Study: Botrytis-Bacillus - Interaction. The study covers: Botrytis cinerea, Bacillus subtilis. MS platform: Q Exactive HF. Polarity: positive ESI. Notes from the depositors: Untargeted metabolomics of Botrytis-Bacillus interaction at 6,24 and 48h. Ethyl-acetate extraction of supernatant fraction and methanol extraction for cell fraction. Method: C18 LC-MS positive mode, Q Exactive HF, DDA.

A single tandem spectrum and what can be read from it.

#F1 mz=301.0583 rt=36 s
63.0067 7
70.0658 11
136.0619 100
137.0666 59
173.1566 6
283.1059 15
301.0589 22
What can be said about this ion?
Low-mass fragments fit 136.0619 C5H6N5+, 70.0658 C4H8N+. Commonly read as 136.0619 (protonated adenine), though other structures fit.
